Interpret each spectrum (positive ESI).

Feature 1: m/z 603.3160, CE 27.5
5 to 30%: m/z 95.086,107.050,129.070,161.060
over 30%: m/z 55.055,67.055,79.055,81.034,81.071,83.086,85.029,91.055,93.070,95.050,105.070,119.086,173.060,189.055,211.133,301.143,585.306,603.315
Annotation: Tentative composition C33H47O10+.
Fragment ions: m/z 55.055 C4H7+; m/z 67.055 C5H7+; m/z 79.055 C6H7+; m/z 81.034 C5H5O+; m/z 81.071 C6H9+; m/z 83.086 C6H11+; m/z 85.029 C4H5O2+; m/z 91.055 C7H7+; m/z 93.070 C7H9+; m/z 95.050 C6H7O+; m/z 95.086 C7H11+; m/z 105.070 C8H9+; m/z 107.050 C7H7O+; m/z 119.086 C9H11+; m/z 129.070 C10H9+; m/z 161.060 C10H9O2+; m/z 173.060 C11H9O2+; m/z 189.055 C11H9O3+; m/z 211.133 C12H19O3+; m/z 301.143 C18H21O4+; m/z 585.306 C33H45O9+; m/z 603.315 C33H47O10+ (precursor)

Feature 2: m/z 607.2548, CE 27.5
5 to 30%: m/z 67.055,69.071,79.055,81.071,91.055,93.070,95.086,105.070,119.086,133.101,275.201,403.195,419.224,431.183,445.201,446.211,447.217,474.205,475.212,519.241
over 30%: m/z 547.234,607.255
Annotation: Tentative composition C35H35N4O6+.
Fragment ions: m/z 67.055 C5H7+; m/z 69.071 C5H9+; m/z 79.055 C6H7+; m/z 81.071 C6H9+; m/z 91.055 C7H7+; m/z 93.070 C7H9+; m/z 95.086 C7H11+; m/z 105.070 C8H9+; m/z 119.086 C9H11+; m/z 133.101 C10H13+; m/z 419.224 C28H27N4+; m/z 445.201 C28H29O5+; m/z 519.241 C34H33NO4+•; m/z 547.234 C33H31N4O4+; m/z 607.255 C35H35N4O6+ (precursor)

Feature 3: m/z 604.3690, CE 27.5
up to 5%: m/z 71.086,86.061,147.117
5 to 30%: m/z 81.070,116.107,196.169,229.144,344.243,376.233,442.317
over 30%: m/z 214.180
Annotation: Tentative composition C30H54NO11+.
Fragment ions: m/z 71.086 C5H11+; m/z 81.070 C6H9+; m/z 86.061 C4H8NO+; m/z 116.107 C6H14NO+; m/z 147.117 C11H15+; m/z 196.169 C12H22NO+; m/z 214.180 C12H24NO2+; m/z 229.144 C12H21O4+; m/z 344.243 C18H34NO5+; m/z 376.233 C18H34NO7+; m/z 442.317 C24H44NO6+

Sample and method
Species named by the depositors: Triadica sebifera
Acquired on: Q Exactive
Study: Reference metabolome of Triadica sebifera, several tissues, redundant spectra removed
